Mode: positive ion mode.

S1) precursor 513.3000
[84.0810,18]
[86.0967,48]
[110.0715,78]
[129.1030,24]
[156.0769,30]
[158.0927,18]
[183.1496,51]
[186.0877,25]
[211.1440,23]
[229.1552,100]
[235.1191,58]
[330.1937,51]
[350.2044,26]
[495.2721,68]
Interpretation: Small ions: 158.0927 C6H12N3O2+, 156.0769 C6H10N3O2+, 129.1030 C6H13N2O+, 110.0715 C5H8N3+, 86.0967 C5H12N+, 84.0810 C5H10N+. Often a marker: 110.0715 (histidine immonium), 86.0967 (leucine or isoleucine immonium), 84.0810 (lysine or pipecolate immonium); isomers are possible. tR 2.1 min.

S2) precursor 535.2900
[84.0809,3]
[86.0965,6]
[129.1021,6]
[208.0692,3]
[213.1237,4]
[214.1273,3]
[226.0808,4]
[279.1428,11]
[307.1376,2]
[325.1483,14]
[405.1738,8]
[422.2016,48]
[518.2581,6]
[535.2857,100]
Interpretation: Small ions: 129.1021 C6H13N2O+, 86.0965 C5H12N+, 84.0809 C5H10N+. tR 2.1 min.

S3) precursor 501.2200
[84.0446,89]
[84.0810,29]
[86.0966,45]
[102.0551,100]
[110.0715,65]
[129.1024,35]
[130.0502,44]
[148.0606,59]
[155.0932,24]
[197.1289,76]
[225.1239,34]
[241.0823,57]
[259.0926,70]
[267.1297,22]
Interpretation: Likely formula C21H32N4O10 ([M+H]+, ion C21H33N4O10+). Confidence 0.84. tR 1.9 min.
Possible structures for C21H32N4O10 [M+H]+ (probability): CC(C)CC(NC(=O)C1CCC(=O)N1)C(=O)NC(CCC(=O)O)C(=O)NC(CCC(=O)O)C(=O)O (in silico), p=0.13; CCC(C)C(NC(=O)C1CCC(=O)N1)C(=O)NC(CCC(=O)O)C(=O)NC(CCC(=O)O)C(=O)O (in silico), p=0.05; none of these, p=0.82
Peak formulas, by exact mass: 84.0446: C4H6NO+; 84.0810: C5H10N+; 86.0966: C5H12N+; 102.0551: C4H8NO2+; 110.0715: C5H8N3+; 129.1024: C6H13N2O+; 130.0502: C5H8NO3+; 148.0606: C5H10NO4+; 155.0932: C6H11N4O+; 197.1289: C10H17N2O2+; 225.1239: C11H17N2O3+; 241.0823: C10H13N2O5+; 259.0926: C10H15N2O6+; 267.1297: C8H19N4O6+

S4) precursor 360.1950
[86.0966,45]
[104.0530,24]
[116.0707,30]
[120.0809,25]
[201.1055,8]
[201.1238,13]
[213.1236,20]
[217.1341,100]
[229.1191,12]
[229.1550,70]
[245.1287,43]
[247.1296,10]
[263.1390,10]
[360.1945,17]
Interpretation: Likely formula C16H29N3O4S ([M+H]+, ion C16H30N3O4S+). A better scan would help confirm this. Confidence 0.81. tR 2.2 min.
Possible structures for C16H29N3O4S [M+H]+ (probability): Met-Pro-Leu, CSCCC(N)C(=O)N1CCCC1C(=O)NC(CC(C)C)C(=O)O, p=0.16; Met-Pro-Ile, CCC(C)C(NC(=O)C1CCCN1C(=O)C(N)CCSC)C(=O)O, p=0.13; none of these, p=0.71
Peak formulas, by exact mass: 86.0966: C5H12N+; 104.0530: C4H10NS+; 116.0707: C5H10NO2+; 120.0809: C8H10N+; 201.1055: C9H17N2OS+; 201.1238: C9H17N2O3+; 213.1236: C10H17N2O3+; 217.1341: C13H17N2O+; 229.1191: C10H17N2O4+; 229.1550: C11H21N2O3+; 245.1287: C14H17N2O2+; 263.1390: C14H19N2O3+; 360.1945: C16H30N3O4S+ (precursor)

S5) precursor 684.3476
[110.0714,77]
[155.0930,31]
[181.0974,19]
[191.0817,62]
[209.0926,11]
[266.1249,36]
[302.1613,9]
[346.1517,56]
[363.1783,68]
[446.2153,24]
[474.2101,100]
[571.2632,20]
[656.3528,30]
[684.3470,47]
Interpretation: Best ion formula, uncertain: C32H46N9O8+. Confidence 0.64. tR 2.0 min.
Peak formulas, by exact mass: 110.0714: C5H8N3+; 155.0930: C6H11N4O+; 181.0974: C9H13N2O2+; 191.0817: C10H11N2O2+; 209.0926: C10H13N2O3+; 266.1249: C11H16N5O3+; 302.1613: C15H20N5O2+; 346.1517: C16H20N5O4+; 363.1783: C16H23N6O4+; 446.2153: C20H28N7O5+; 474.2101: C21H28N7O6+; 571.2632: C26H35N8O7+; 656.3528: C31H46N9O7+; 684.3470: C32H46N9O8+ (precursor)

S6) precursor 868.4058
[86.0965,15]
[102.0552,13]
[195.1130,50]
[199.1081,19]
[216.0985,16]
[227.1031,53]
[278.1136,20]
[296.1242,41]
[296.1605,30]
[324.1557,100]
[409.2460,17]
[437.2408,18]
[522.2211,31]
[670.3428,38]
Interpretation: Likely formula C37H57N9O15 ([M+H]+, ion C37H58N9O15+). Confidence 0.81. tR 2.1 min.
Peak formulas, by exact mass: 86.0965: C5H12N+; 102.0552: C4H8NO2+; 195.1130: C10H15N2O2+; 199.1081: C9H15N2O3+; 216.0985: C8H14N3O4+; 227.1031: C10H15N2O4+; 278.1136: C13H16N3O4+; 296.1242: C13H18N3O5+; 296.1605: C14H22N3O4+; 324.1557: C15H22N3O5+; 522.2211: C23H32N5O9+

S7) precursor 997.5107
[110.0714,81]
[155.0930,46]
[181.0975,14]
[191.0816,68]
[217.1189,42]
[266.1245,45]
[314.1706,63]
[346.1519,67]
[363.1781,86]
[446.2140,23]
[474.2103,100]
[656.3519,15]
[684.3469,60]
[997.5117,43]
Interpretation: Best ion formula, uncertain: C46H69N12O13+. Confidence 0.57. tR 2.3 min.
Peak formulas, by exact mass: 110.0714: C5H8N3+; 155.0930: C6H11N4O+; 181.0975: C9H13N2O2+; 191.0816: C10H11N2O2+; 217.1189: C9H17N2O4+; 314.1706: C14H24N3O5+; 363.1781: C16H23N6O4+; 997.5117: C46H69N12O13+ (precursor)

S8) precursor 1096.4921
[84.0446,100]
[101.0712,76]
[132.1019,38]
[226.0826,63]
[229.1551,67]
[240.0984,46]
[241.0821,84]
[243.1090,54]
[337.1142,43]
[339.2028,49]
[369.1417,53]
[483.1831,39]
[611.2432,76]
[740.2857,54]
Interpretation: Small ions: 132.1019 C6H14NO2+, 101.0712 C4H9N2O+, 84.0446 C4H6NO+. Often a marker: 84.0446 (glutamate or glutamine fragment); isomers are possible. tR 2.0 min.

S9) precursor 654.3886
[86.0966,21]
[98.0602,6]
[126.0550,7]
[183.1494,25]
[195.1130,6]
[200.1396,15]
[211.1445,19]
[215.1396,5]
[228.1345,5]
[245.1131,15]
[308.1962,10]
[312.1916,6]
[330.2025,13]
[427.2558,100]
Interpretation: Small ions: 126.0550 C6H8NO2+, 98.0602 C5H8NO+, 86.0966 C5H12N+. Often a marker: 86.0966 (leucine or isoleucine immonium); isomers are possible. tR 2.3 min.

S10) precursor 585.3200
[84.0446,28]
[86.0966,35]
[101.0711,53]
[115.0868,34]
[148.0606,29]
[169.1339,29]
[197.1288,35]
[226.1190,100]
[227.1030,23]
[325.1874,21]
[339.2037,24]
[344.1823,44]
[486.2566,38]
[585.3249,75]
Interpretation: Small ions: 169.1339 C9H17N2O+, 148.0606 C5H10NO4+, 115.0868 C5H11N2O+, 101.0711 C4H9N2O+, 86.0966 C5H12N+, 84.0446 C4H6NO+. Often a marker: 86.0966 (leucine or isoleucine immonium), 84.0446 (glutamate or glutamine fragment); isomers are possible. tR 1.8 min.

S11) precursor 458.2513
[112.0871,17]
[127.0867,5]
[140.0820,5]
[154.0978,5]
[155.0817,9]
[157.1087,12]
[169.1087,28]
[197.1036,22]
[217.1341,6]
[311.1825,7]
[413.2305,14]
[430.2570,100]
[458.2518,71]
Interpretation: Likely formula C22H31N7O4 ([M+H]+, ion C22H32N7O4+). Confidence 0.79. tR 2.0 min.
Peak formulas, by exact mass: 112.0871: C5H10N3+; 127.0867: C6H11N2O+; 140.0820: C6H10N3O+; 154.0978: C7H12N3O+; 155.0817: C7H11N2O2+; 157.1087: C6H13N4O+; 169.1087: C7H13N4O+; 197.1036: C8H13N4O2+; 217.1341: C13H17N2O+; 311.1825: C13H23N6O3+; 413.2305: C21H29N6O3+; 430.2570: C21H32N7O3+; 458.2518: C22H32N7O4+ (precursor)

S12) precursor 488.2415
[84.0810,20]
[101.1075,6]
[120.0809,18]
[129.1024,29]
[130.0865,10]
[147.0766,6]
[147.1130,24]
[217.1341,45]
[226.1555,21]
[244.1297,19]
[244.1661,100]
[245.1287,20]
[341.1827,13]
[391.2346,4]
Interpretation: Small ions: 147.1130 C6H15N2O2+, 147.0766 C5H11N2O3+, 130.0865 C6H12NO2+, 129.1024 C6H13N2O+, 120.0809 C8H10N+, 101.1075 C5H13N2+, 84.0810 C5H10N+. Often a marker: 120.0809 (phenylalanine immonium), 84.0810 (lysine or pipecolate immonium); isomers are possible. tR 2.1 min.

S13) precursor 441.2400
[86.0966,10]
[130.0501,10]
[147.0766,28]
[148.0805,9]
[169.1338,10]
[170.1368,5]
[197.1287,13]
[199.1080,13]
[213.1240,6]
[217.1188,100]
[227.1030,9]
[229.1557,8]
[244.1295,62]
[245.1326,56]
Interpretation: Small ions: 169.1338 C9H17N2O+, 147.0766 C5H11N2O3+, 130.0501 C5H8NO3+, 86.0966 C5H12N+. tR 2.1 min.

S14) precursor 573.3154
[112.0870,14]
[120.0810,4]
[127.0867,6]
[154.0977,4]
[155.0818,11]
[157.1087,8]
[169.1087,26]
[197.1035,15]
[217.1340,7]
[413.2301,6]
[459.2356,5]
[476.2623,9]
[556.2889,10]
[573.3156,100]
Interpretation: [M+H]+ of C27H40N8O6; a weak lead is NC(N)=NCCCC(N)C(=O)NCC(=O)N1CCCC1C(=O)NC(Cc1ccccc1)C(=O)N1CCCC1C(=O)O or something close to it. Class: Polypeptides. Confidence 0.52. tR 2.0 min.
Possible structures for C27H40N8O6 [M+H]+ (probability): NC(N)=NCCCC(N)C(=O)NCC(=O)N1CCCC1C(=O)NC(Cc1ccccc1)C(=O)N1CCCC1C(=O)O, p=0.14; none of these, p=0.86
Peak formulas, by exact mass: 112.0870: C5H10N3+; 120.0810: C8H10N+; 127.0867: C6H11N2O+; 154.0977: C7H12N3O+; 155.0818: C7H11N2O2+; 157.1087: C6H13N4O+; 169.1087: C7H13N4O+; 197.1035: C8H13N4O2+; 217.1340: C13H17N2O+; 413.2301: C21H29N6O3+; 459.2356: C22H31N6O5+; 476.2623: C22H34N7O5+; 556.2889: C27H38N7O6+; 573.3156: C27H41N8O6+ (precursor)

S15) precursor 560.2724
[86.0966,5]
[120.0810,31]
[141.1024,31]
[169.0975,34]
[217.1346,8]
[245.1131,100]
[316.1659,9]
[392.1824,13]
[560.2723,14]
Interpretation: [M+H]+ of C27H37N5O8; probably CC(N)C(=O)N1CCCC1C(=O)NC(Cc1ccccc1)C(=O)N1CCCC1C(=O)NC(CCC(=O)O)C(=O)O or a near isomer. Class: Polypeptides. Confidence 0.77. tR 2.1 min.
Possible structures for C27H37N5O8 [M+H]+ (probability): CC(N)C(=O)N1CCCC1C(=O)NC(Cc1ccccc1)C(=O)N1CCCC1C(=O)NC(CCC(=O)O)C(=O)O, p=0.77; none of these, p=0.23
Peak formulas, by exact mass: 86.0966: C5H12N+; 120.0810: C8H10N+; 141.1024: C7H13N2O+; 169.0975: C8H13N2O2+; 217.1346: C13H17N2O+; 245.1131: C10H17N2O5+; 316.1659: C17H22N3O3+; 392.1824: C19H26N3O6+; 560.2723: C27H38N5O8+ (precursor)

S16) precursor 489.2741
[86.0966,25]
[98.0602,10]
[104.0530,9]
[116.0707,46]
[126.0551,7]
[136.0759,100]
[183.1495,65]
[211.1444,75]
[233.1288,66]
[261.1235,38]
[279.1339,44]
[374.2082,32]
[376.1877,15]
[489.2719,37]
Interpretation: Small ions: 136.0759 C8H10NO+, 126.0551 C6H8NO2+, 116.0707 C5H10NO2+, 98.0602 C5H8NO+, 86.0966 C5H12N+. Often a marker: 136.0759 (tyrosine immonium), 86.0966 (leucine or isoleucine immonium); isomers are possible. tR 2.2 min.

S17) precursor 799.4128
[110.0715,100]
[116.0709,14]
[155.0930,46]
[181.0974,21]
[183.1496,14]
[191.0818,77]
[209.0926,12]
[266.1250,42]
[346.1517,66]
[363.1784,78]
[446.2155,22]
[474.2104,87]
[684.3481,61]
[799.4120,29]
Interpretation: Small ions: 155.0930 C6H11N4O+, 116.0709 C5H10NO2+, 110.0715 C5H8N3+. Often a marker: 110.0715 (histidine immonium); isomers are possible. tR 2.1 min.

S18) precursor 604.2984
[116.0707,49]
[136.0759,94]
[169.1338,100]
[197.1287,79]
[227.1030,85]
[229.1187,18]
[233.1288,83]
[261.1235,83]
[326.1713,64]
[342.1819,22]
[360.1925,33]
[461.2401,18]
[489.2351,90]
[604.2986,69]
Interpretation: [M+H]+ of C29H41N5O9; probably beta-casochemotide-1, CC(C)C(NC(=O)C1CCCN1C(=O)C(N)Cc1ccc(O)cc1)C(=O)NC(CCC(=O)O)C(=O)N1CCCC1C(=O)O or a near isomer. Class: Polypeptides. Confidence 0.79. tR 1.9 min.
Possible structures for C29H41N5O9 [M+H]+ (probability): beta-casochemotide-1, CC(C)C(NC(=O)C1CCCN1C(=O)C(N)Cc1ccc(O)cc1)C(=O)NC(CCC(=O)O)C(=O)N1CCCC1C(=O)O, p=0.79; none of these, p=0.21
Peak formulas, by exact mass: 116.0707: C5H10NO2+; 136.0759: C8H10NO+; 169.1338: C9H17N2O+; 197.1287: C10H17N2O2+; 227.1030: C10H15N2O4+; 229.1187: C10H17N2O4+; 233.1288: C13H17N2O2+; 261.1235: C14H17N2O3+; 326.1713: C15H24N3O5+; 342.1819: C19H24N3O3+; 360.1925: C19H26N3O4+; 461.2401: C23H33N4O6+; 489.2351: C24H33N4O7+; 604.2986: C29H42N5O9+ (precursor)

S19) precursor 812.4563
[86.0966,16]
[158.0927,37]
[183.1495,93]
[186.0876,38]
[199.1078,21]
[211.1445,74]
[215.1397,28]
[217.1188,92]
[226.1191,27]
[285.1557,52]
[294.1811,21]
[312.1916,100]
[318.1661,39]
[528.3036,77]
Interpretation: Small ions: 158.0927 C6H12N3O2+, 86.0966 C5H12N+. Often a marker: 86.0966 (leucine or isoleucine immonium); isomers are possible. tR 2.0 min.

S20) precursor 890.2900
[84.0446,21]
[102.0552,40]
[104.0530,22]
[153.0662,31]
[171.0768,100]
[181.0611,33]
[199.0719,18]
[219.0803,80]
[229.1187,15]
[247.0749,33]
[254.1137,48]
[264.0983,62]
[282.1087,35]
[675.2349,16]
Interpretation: Small ions: 171.0768 C7H11N2O3+, 153.0662 C7H9N2O2+, 102.0552 C4H8NO2+, 84.0446 C4H6NO+. Often a marker: 84.0446 (glutamate or glutamine fragment); isomers are possible. tR 1.9 min.

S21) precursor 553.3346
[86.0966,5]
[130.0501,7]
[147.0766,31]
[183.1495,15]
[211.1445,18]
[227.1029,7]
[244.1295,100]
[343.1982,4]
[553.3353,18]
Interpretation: [M+H]+ of C26H44N6O7; a weak lead is CC(C)CC(N)C(=O)N1CCCC1C(=O)NC(C(=O)N1CCCC1C(=O)NC(CCC(N)=O)C(=O)O)C(C)C or something close to it. Confidence 0.54. tR 1.9 min.
Possible structures for C26H44N6O7 [M+H]+ (probability): CC(C)CC(N)C(=O)N1CCCC1C(=O)NC(C(=O)N1CCCC1C(=O)NC(CCC(N)=O)C(=O)O)C(C)C, p=0.54; CCC(C)C(N)C(=O)N1CCCC1C(=O)NC(C(=O)N1CCCC1C(=O)NC(CCC(N)=O)C(=O)O)C(C)C (in silico), p=0.07; none of these, p=0.39
Peak formulas, by exact mass: 86.0966: C5H12N+; 130.0501: C5H8NO3+; 147.0766: C5H11N2O3+; 183.1495: C10H19N2O+; 211.1445: C11H19N2O2+; 227.1029: C10H15N2O4+; 244.1295: C10H18N3O4+; 343.1982: C15H27N4O5+; 553.3353: C26H45N6O7+ (precursor)

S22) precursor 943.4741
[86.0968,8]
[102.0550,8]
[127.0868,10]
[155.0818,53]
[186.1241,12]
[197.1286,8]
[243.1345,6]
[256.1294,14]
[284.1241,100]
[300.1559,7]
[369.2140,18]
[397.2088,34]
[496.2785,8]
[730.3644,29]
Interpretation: Likely formula C20H33N5O8 ([2M+H]+, ion C40H67N10O16+). This ion alone may not settle the call. Confidence 0.75. tR 2.1 min.
Peak formulas, by exact mass: 86.0968: C5H12N+; 102.0550: C4H8NO2+; 127.0868: C6H11N2O+; 155.0818: C7H11N2O2+; 186.1241: C8H16N3O2+; 197.1286: C10H17N2O2+; 243.1345: C11H19N2O4+; 256.1294: C11H18N3O4+; 284.1241: C12H18N3O5+; 300.1559: C13H22N3O5+

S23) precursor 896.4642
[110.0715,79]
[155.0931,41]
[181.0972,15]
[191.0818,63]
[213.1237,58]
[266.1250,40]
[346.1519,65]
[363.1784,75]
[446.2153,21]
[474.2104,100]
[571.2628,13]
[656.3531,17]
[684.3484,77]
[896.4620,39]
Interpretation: Small ions: 155.0931 C6H11N4O+, 110.0715 C5H8N3+. Often a marker: 110.0715 (histidine immonium); isomers are possible. tR 2.0 min.

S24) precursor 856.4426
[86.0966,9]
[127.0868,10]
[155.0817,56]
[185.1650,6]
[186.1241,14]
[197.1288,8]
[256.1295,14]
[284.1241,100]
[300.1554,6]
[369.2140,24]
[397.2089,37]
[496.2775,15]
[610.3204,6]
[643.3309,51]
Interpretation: Likely formula C37H61N9O14 ([M+H]+, ion C37H62N9O14+). Class: Carboxylic acids and derivatives. Confidence 0.81. tR 2.2 min.
Peak formulas, by exact mass: 86.0966: C5H12N+; 127.0868: C6H11N2O+; 155.0817: C7H11N2O2+; 185.1650: C10H21N2O+; 186.1241: C8H16N3O2+; 197.1288: C10H17N2O2+; 256.1295: C11H18N3O4+; 284.1241: C12H18N3O5+; 300.1554: C13H22N3O5+; 643.3309: C28H47N6O11+

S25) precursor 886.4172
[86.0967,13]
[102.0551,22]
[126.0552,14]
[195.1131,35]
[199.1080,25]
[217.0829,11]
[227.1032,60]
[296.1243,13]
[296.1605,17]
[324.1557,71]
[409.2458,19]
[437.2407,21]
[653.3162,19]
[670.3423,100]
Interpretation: Best ion formula, uncertain: C37H60N9O16+. This ion alone may not settle the call. Confidence 0.66. tR 1.9 min.
Peak formulas, by exact mass: 86.0967: C5H12N+; 102.0551: C4H8NO2+; 126.0552: C6H8NO2+; 195.1131: C10H15N2O2+; 199.1080: C9H15N2O3+; 227.1032: C10H15N2O4+; 296.1243: C13H18N3O5+; 296.1605: C14H22N3O4+; 324.1557: C15H22N3O5+

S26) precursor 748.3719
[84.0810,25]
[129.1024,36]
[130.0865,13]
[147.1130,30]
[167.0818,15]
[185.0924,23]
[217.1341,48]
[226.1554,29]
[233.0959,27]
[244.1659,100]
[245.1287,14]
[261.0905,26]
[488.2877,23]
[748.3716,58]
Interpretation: [M+H]+ of C35H53N7O9S; probably CSCCC(NC(=O)C(N)CCC(=O)O)C(=O)N1CCCC1C(=O)NC(Cc1ccccc1)C(=O)N1CCCC1C(=O)NC(CCCCN)C(=O)O or a near isomer. Class: Polypeptides. Confidence 0.78. tR 2.1 min.
Possible structures for C35H53N7O9S [M+H]+ (probability): CSCCC(NC(=O)C(N)CCC(=O)O)C(=O)N1CCCC1C(=O)NC(Cc1ccccc1)C(=O)N1CCCC1C(=O)NC(CCCCN)C(=O)O, p=0.78; none of these, p=0.22
Peak formulas, by exact mass: 84.0810: C5H10N+; 129.1024: C6H13N2O+; 130.0865: C6H12NO2+; 147.1130: C6H15N2O2+; 167.0818: C8H11N2O2+; 185.0924: C8H13N2O3+; 217.1341: C13H17N2O+; 226.1554: C11H20N3O2+; 244.1659: C11H22N3O3+; 245.1287: C14H17N2O2+; 748.3716: C35H54N7O9S+ (precursor)

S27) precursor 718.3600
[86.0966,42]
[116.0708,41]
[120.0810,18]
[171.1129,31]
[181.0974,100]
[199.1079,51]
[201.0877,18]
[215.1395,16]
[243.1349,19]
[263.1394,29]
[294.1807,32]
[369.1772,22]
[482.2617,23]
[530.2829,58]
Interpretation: Likely formula C30H51N7O13 ([M+H]+, ion C30H52N7O13+). Confidence 0.80. tR 1.9 min.
Peak formulas, by exact mass: 86.0966: C5H12N+; 116.0708: C5H10NO2+; 120.0810: C8H10N+; 171.1129: C8H15N2O2+; 181.0974: C9H13N2O2+; 199.1079: C9H15N2O3+; 215.1395: C10H19N2O3+; 263.1394: C14H19N2O3+

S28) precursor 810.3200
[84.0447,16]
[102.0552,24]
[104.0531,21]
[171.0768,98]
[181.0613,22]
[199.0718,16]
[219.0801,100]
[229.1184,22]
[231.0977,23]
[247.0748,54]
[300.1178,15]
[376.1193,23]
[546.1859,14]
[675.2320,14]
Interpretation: Small ions: 171.0768 C7H11N2O3+, 102.0552 C4H8NO2+, 84.0447 C4H6NO+. Often a marker: 84.0447 (glutamate or glutamine fragment); isomers are possible. tR 1.9 min.

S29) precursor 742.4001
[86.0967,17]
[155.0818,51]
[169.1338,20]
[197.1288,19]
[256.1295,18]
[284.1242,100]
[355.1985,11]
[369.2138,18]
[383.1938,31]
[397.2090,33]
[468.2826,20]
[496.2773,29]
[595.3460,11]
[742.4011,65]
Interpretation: [M+H]+ of C33H55N7O12; a weak lead is CCC(C)C(NC(=O)C(CCC(=O)O)NC(=O)CNC(=O)C1CCCN1C(=O)C(N)C(C)C)C(=O)NC(C(=O)NC(CCC(=O)O)C(=O)O)C(C)C or something close to it. Confidence 0.55. tR 2.1 min.
Possible structures for C33H55N7O12 [M+H]+ (probability): CCC(C)C(NC(=O)C(CCC(=O)O)NC(=O)CNC(=O)C1CCCN1C(=O)C(N)C(C)C)C(=O)NC(C(=O)NC(CCC(=O)O)C(=O)O)C(C)C, p=0.55; CC(C)CC(NC(=O)C(CCC(=O)O)NC(=O)CNC(=O)C1CCCN1C(=O)C(N)C(C)C)C(=O)NC(C(=O)NC(CCC(=O)O)C(=O)O)C(C)C (in silico), p=0.03; none of these, p=0.42
Peak formulas, by exact mass: 86.0967: C5H12N+; 155.0818: C7H11N2O2+; 169.1338: C9H17N2O+; 197.1288: C10H17N2O2+; 256.1295: C11H18N3O4+; 284.1242: C12H18N3O5+; 355.1985: C16H27N4O5+; 369.2138: C17H29N4O5+; 383.1938: C17H27N4O6+; 397.2090: C18H29N4O6+; 468.2826: C22H38N5O6+; 742.4011: C33H56N7O12+ (precursor)

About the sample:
Organism or sample type: Bacillus subtilis
Acquired on: Q Exactive
Run details: material: whole cells; medium: LB
Dataset: Bacilus subtilis fungus interaction II
